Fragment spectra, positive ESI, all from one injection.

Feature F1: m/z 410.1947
56.0499 5 C3H6N+
70.0654 42 C4H8N+
72.0810 27 C4H10N+
74.0602 7 C3H8NO+
84.0444 11 C4H6NO+
84.0808 8 C5H10N+
86.0964 76 C5H12N+
87.0997 5
102.0549 12 C4H8NO2+
110.0711 11 C5H8N3+
116.0706 12 C5H10NO2+
118.0862 6 C5H12NO2+
120.0808 10 C8H10N+
129.1023 8 C6H13N2O+
136.0759 100 C8H10NO+
137.0794 9
182.0839 7
183.1130 13 C9H15N2O2+
200.1400 5 C9H18N3O2+
201.1237 14 C9H17N2O3+
202.0895 7
213.1234 16 C10H17N2O3+ (C9H11NO4 lost)
215.1389 8 C10H19N2O3+ (C9H9NO4 lost)
229.1182 16 C10H17N2O4+ (C9H11NO3 lost)
265.1176 30 C13H17N2O4+ (C6H11NO3 lost)
266.1217 6
293.1123 17 C14H17N2O5+ (C5H11NO2 lost)
325.2017 7
Assignment: [M+H]+ of C19H27N3O7; a weak lead is Glu-Tyr-Val, CC(C)C(NC(=O)C(Cc1ccc(O)cc1)NC(=O)C(N)CCC(=O)O)C(=O)O or something close to it. (p = 0.52). Retention time: 1.8 min.
Structure candidates for C19H27N3O7 [M+H]+, most likely first: Tyr-Glu-Val, CC(C)C(NC(=O)C(CCC(=O)O)NC(=O)C(N)Cc1ccc(O)cc1)C(=O)O: 14%; Glu-Tyr-Val, CC(C)C(NC(=O)C(Cc1ccc(O)cc1)NC(=O)C(N)CCC(=O)O)C(=O)O: 5%; other: 81%

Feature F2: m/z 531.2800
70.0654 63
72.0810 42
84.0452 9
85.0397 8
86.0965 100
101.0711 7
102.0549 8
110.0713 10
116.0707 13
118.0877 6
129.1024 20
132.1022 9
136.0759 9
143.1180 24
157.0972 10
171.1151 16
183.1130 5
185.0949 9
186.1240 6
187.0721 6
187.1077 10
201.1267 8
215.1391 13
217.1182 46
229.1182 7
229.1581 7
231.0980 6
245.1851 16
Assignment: Small ions: 116.0707 C5H10NO2+, 102.0549 C4H8NO2+, 101.0711 C4H9N2O+, 86.0965 C5H12N+, 85.0397 C3H5N2O+, 84.0452 C4H6NO+, 72.0810 C4H10N+, 70.0654 C4H8N+. Often a marker: 86.0965 (leucine or isoleucine immonium), 70.0654 (proline immonium); isomers are possible. No confident formula. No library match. Retention time: 1.8 min.

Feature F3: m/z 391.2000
57.0703 11 C4H9+
70.0654 85 C4H8N+
71.0857 14 C5H11+
72.0810 22 C4H10N+
84.0444 11 C4H6NO+
84.0808 10 C5H10N+
86.0965 100 C5H12N+
102.0550 9 C4H8NO2+
104.0527 8
110.0715 10 C5H8N3+
116.0707 62 C5H10NO2+
120.0808 34 C8H10N+
128.1069 8 C7H14NO+
129.1023 9 C6H13N2O+
132.1021 8 C6H14NO2+
136.0759 46 C8H10NO+
149.0233 94 C8H5O3+
150.0268 9
150.0582 12
167.0338 10 C8H7O4+
188.0707 29 C11H10NO2+
199.1077 10 C9H15N2O3+ (C10H12N2O2 lost)
205.0972 14 C11H13N2O2+ (C8H14N2O3 lost)
215.1388 12 C10H19N2O3+ (C9H8N2O2 lost)
243.1336 7 C11H19N2O4+ (C8H8N2O lost)
245.1113 11 C10H17N2O5+ (C9H10N2 lost)
249.1592 23 C14H21N2O2+ (C5H6N2O3 lost)
277.1533 8 C15H21N2O3+ (C4H6N2O2 lost)
Assignment: Best ion formula, uncertain: C19H27N4O5+. Another ion of the same compound would help confirm this. (p = 0.51). Retention time: 1.9 min.

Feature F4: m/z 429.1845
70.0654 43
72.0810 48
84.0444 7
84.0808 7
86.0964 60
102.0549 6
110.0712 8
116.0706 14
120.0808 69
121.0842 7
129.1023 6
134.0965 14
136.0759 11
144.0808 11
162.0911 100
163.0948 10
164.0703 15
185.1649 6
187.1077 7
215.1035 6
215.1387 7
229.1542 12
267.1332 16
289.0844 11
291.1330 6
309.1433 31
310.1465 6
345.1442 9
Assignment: Losses from the precursor: C6H10O5 to 267.1332. Small ions: 144.0808 C10H10N+, 134.0965 C9H12N+, 120.0808 C8H10N+, 116.0706 C5H10NO2+, 102.0549 C4H8NO2+, 86.0964 C5H12N+, 84.0808 C5H10N+, 84.0444 C4H6NO+, 72.0810 C4H10N+, 70.0654 C4H8N+. Often a marker: 120.0808 (phenylalanine immonium), 86.0964 (leucine or isoleucine immonium), 70.0654 (proline immonium); isomers are possible. No confident formula. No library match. Retention time: 1.9 min.

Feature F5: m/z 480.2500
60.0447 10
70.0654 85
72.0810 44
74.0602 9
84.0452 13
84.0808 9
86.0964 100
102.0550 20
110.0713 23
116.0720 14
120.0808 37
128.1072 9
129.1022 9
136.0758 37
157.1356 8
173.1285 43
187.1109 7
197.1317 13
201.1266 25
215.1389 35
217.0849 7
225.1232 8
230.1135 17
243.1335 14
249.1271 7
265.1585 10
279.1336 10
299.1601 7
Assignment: Small ions: 120.0808 C8H10N+, 116.0720 C5H10NO2+, 102.0550 C4H8NO2+, 86.0964 C5H12N+, 84.0808 C5H10N+, 84.0452 C4H6NO+, 74.0602 C3H8NO+, 72.0810 C4H10N+, 70.0654 C4H8N+, 60.0447 C2H6NO+. Often a marker: 120.0808 (phenylalanine immonium), 86.0964 (leucine or isoleucine immonium), 70.0654 (proline immonium); isomers are possible. No confident formula. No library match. Retention time: 2.0 min.

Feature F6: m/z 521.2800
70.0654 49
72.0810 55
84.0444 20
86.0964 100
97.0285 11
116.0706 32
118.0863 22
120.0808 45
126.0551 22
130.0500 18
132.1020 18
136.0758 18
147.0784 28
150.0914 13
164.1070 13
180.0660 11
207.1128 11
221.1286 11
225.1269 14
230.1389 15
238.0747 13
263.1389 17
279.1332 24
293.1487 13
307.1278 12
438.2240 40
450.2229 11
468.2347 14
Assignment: Small ions: 130.0500 C5H8NO3+, 120.0808 C8H10N+, 118.0863 C5H12NO2+, 116.0706 C5H10NO2+, 86.0964 C5H12N+, 84.0444 C4H6NO+, 72.0810 C4H10N+, 70.0654 C4H8N+. Often a marker: 120.0808 (phenylalanine immonium), 86.0964 (leucine or isoleucine immonium), 84.0444 (glutamate or glutamine fragment); isomers are possible. No confident formula. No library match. Retention time: 2.0 min.

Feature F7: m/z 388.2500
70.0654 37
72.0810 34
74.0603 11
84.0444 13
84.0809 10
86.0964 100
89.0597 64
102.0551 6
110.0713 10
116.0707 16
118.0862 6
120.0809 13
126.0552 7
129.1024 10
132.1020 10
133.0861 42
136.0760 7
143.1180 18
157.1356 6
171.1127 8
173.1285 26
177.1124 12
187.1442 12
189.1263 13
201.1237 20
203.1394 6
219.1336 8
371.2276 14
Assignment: Small ions: 120.0809 C8H10N+, 118.0862 C5H12NO2+, 116.0707 C5H10NO2+, 102.0551 C4H8NO2+, 89.0597 C4H9O2+, 86.0964 C5H12N+, 84.0809 C5H10N+, 84.0444 C4H6NO+, 74.0603 C3H8NO+, 72.0810 C4H10N+, 70.0654 C4H8N+. Often a marker: 89.0597 (polyethylene glycol unit), 86.0964 (leucine or isoleucine immonium), 70.0654 (proline immonium); isomers are possible. No confident formula. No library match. Retention time: 2.1 min.

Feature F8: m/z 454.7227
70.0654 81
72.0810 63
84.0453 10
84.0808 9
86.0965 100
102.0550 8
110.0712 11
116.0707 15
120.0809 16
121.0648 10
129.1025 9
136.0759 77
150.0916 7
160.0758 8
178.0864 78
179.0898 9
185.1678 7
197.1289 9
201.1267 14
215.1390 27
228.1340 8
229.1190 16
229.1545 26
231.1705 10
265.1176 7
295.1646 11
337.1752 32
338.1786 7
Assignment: Small ions: 120.0809 C8H10N+, 116.0707 C5H10NO2+, 102.0550 C4H8NO2+, 86.0965 C5H12N+, 84.0808 C5H10N+, 84.0453 C4H6NO+, 72.0810 C4H10N+, 70.0654 C4H8N+. Often a marker: 120.0809 (phenylalanine immonium), 86.0965 (leucine or isoleucine immonium), 70.0654 (proline immonium); isomers are possible. No confident formula. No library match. Retention time: 2.3 min.

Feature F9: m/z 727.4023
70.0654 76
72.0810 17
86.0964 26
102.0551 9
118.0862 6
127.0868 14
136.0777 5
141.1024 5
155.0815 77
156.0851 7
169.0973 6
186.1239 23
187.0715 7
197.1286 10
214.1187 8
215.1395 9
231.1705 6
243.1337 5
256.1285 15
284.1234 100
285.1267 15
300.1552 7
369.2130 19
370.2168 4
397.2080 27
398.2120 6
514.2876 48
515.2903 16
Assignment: Small ions: 118.0862 C5H12NO2+, 102.0551 C4H8NO2+, 86.0964 C5H12N+, 72.0810 C4H10N+, 70.0654 C4H8N+. Often a marker: 86.0964 (leucine or isoleucine immonium), 70.0654 (proline immonium); isomers are possible. No confident formula. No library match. Retention time: 2.4 min.

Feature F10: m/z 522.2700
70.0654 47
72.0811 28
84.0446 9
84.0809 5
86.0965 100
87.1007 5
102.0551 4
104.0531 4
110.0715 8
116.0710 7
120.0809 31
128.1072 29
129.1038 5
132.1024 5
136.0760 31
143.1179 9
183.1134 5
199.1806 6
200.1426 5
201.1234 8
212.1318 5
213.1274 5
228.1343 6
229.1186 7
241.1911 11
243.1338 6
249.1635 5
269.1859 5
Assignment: Small ions: 120.0809 C8H10N+, 116.0710 C5H10NO2+, 86.0965 C5H12N+, 84.0446 C4H6NO+, 72.0811 C4H10N+, 70.0654 C4H8N+. Often a marker: 120.0809 (phenylalanine immonium), 86.0965 (leucine or isoleucine immonium), 70.0654 (proline immonium); isomers are possible. No confident formula. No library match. Retention time: 2.5 min.

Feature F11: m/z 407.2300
70.0655 20 C4H8N+
72.0811 11 C4H10N+
84.0445 9 C4H6NO+
84.0809 5 C5H10N+
86.0965 100 C5H12N+
87.1007 5
102.0550 8 C4H8NO2+
110.0714 4 C5H8N3+
116.0721 4
120.0810 32 C8H10N+
128.1072 4 C7H14NO+
129.1026 4
132.1022 10 C6H14NO2+
136.0762 3
137.0600 8 C8H9O2+
166.0864 17 C9H12NO2+
196.1450 6 C10H18N3O+
197.1292 6 C10H17N2O2+
214.1550 3
215.1391 22 C10H19N2O3+ (C10H12N2O2 lost)
231.1130 10 C13H15N2O2+ (C7H16N2O3 lost)
243.1337 14 C11H19N2O4+ (C9H12N2O lost)
277.1176 9 C14H17N2O4+ (C6H14N2O lost)
389.2179 3
Assignment: [M+H]+ of C20H30N4O5; a weak lead is Gln-Leu-Phe, CC(C)CC(NC(=O)C(N)CCC(N)=O)C(=O)NC(Cc1ccccc1)C(=O)O or something close to it. Class: Polypeptides. (p = 0.52). Retention time: 2.5 min.

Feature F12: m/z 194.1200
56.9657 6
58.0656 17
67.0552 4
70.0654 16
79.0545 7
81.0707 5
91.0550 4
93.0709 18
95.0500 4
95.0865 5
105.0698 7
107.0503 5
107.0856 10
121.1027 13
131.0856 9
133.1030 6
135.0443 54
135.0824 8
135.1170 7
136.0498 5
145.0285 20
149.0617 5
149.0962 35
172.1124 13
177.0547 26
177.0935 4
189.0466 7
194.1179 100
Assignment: Small ions: 107.0503 C7H7O+, 95.0865 C7H11+, 95.0500 C6H7O+, 93.0709 C7H9+, 91.0550 C7H7+, 81.0707 C6H9+, 67.0552 C5H7+, 58.0656 C3H8N+. No confident formula. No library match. Retention time: 2.5 min.

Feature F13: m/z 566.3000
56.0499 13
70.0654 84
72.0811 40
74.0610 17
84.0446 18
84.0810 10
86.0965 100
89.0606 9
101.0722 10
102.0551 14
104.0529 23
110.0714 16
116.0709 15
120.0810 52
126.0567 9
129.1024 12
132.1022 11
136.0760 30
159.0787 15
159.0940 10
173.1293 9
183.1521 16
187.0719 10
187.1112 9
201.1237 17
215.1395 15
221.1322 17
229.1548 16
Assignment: Small ions: 120.0810 C8H10N+, 116.0709 C5H10NO2+, 102.0551 C4H8NO2+, 101.0722 C4H9N2O+, 89.0606 C4H9O2+, 86.0965 C5H12N+, 84.0810 C5H10N+, 84.0446 C4H6NO+, 74.0610 C3H8NO+, 72.0811 C4H10N+, 70.0654 C4H8N+, 56.0499 C3H6N+. Often a marker: 120.0810 (phenylalanine immonium), 86.0965 (leucine or isoleucine immonium), 84.0446 (glutamate or glutamine fragment); isomers are possible. No confident formula. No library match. Retention time: 2.5 min.

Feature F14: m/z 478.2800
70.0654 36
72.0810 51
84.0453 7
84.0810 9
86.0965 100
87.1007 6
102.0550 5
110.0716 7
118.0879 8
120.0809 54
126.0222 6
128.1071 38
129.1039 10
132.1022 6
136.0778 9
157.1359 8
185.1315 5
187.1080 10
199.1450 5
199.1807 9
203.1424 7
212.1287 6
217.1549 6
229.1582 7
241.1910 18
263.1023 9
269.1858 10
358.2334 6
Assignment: Small ions: 120.0809 C8H10N+, 102.0550 C4H8NO2+, 86.0965 C5H12N+, 84.0810 C5H10N+, 84.0453 C4H6NO+, 72.0810 C4H10N+, 70.0654 C4H8N+. Often a marker: 120.0809 (phenylalanine immonium), 86.0965 (leucine or isoleucine immonium), 70.0654 (proline immonium); isomers are possible. No confident formula. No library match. Retention time: 2.5 min.

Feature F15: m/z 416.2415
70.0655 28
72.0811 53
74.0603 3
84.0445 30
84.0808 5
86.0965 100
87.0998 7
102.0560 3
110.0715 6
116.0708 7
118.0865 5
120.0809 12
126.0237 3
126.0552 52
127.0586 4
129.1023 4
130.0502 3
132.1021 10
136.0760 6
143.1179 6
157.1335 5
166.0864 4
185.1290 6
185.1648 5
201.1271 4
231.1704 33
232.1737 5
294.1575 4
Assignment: Small ions: 120.0809 C8H10N+, 116.0708 C5H10NO2+, 86.0965 C5H12N+, 84.0808 C5H10N+, 84.0445 C4H6NO+, 72.0811 C4H10N+, 70.0655 C4H8N+. Often a marker: 86.0965 (leucine or isoleucine immonium), 84.0445 (glutamate or glutamine fragment), 70.0655 (proline immonium); isomers are possible. No confident formula. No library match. Retention time: 2.6 min.

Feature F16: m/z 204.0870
56.9655 6
60.0447 17 C2H6NO+ (C6H8O4 lost)
81.0708 11 C6H9+ (C2H5NO5 lost)
84.0445 65 C4H6NO+ (C4H8O4 lost)
91.0547 5 C7H7+ (CH7NO5 lost)
95.0861 5 C7H11+ (CH3NO5 lost)
98.0609 9 C5H8NO+ (C3H6O4 lost)
105.0711 11
120.0807 16
126.0551 100 C6H8NO2+ (C2H6O3 lost)
131.0871 13
138.0551 69 C7H8NO2+ (CH6O3 lost)
144.0656 28 C6H10NO3+ (C2H4O2 lost)
145.1015 20
146.0602 29
147.1185 10
159.0820 5
159.1166 16
161.1341 5
168.0674 11
175.0762 8
175.0876 36
176.0926 10
177.0923 5
186.0778 8
187.1508 15
188.0706 45
204.0856 26 precursor
Assignment: [M+H-H2O]+ of C8H15NO6; a weak lead is N-acetylglucosamine, CC(=O)NC1C(O)OC(CO)C(O)C1O or something close to it. Class: Organooxygen compounds. (p = 0.62). Retention time: 2.6 min.
Structure candidates for C8H15NO6 [M+H-H2O]+, most likely first: N-acetylglucosamine, CC(=O)NC1C(O)OC(CO)C(O)C1O: 34%; N-Acetyl-D-Mannosamine, CC(=O)NC(C=O)C(O)C(O)C(O)CO: 4%; CC(=O)NC1C(O)C(O)OC(CO)C1O: 3%; other: 59%

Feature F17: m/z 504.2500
70.0654 80 C4H8N+
72.0811 23 C4H10N+
84.0445 12 C4H6NO+
86.0965 100 C5H12N+
102.0552 11 C4H8NO2+
104.0528 13
116.0707 21 C5H10NO2+
118.0686 38
120.0809 24 C8H10N+
130.0653 32 C9H8N+
132.0811 11 C9H10N+
132.1021 15 C6H14NO2+
136.0760 13 C8H10NO+
159.0791 11
159.0939 84
160.0951 9
170.0601 29 C11H8NO+
187.0718 10 C7H11N2O4+
187.1081 9 C8H15N2O3+
197.1288 15 C10H17N2O2+
215.1397 9 C10H19N2O3+
227.0819 20 C13H11N2O2+
229.1547 34 C11H21N2O3+
231.1524 26
243.1337 31 C11H19N2O4+
244.1120 13 C18H14N+
259.1472 22 C20H19+
373.1579 12
Assignment: Best ion formula, uncertain: C24H34N5O7+. (p = 0.56). Retention time: 2.6 min.

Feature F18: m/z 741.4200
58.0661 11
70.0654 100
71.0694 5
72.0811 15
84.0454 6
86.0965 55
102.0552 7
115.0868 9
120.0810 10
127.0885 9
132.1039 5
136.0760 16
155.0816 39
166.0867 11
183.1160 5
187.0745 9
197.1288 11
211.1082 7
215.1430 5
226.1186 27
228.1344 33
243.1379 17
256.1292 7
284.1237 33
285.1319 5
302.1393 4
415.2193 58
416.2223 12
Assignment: Small ions: 120.0810 C8H10N+, 115.0868 C5H11N2O+, 102.0552 C4H8NO2+, 86.0965 C5H12N+, 84.0454 C4H6NO+, 72.0811 C4H10N+, 70.0654 C4H8N+, 58.0661 C3H8N+. Often a marker: 86.0965 (leucine or isoleucine immonium), 70.0654 (proline immonium); isomers are possible. No confident formula. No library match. Retention time: 2.7 min.

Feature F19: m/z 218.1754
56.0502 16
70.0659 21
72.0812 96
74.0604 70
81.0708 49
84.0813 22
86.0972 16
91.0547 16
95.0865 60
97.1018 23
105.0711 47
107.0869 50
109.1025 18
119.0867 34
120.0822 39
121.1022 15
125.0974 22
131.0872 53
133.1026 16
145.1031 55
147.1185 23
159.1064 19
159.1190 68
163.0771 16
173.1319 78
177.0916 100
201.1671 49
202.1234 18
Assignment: Best ion formula, uncertain: C11H24NO3+. Retention time: 2.8 min.

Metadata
Source: Mus musculus
MS platform: Q Exactive
Preparation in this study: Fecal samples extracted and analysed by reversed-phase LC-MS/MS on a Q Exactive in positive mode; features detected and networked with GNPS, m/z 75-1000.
Treatment: air (control)
Time: age 13 weeks
Health: healthy
Material: feces
Method: RPLC positive mode Q Exactive
Genotype: Ldlr knockout
Medium: high-fat diet
Project: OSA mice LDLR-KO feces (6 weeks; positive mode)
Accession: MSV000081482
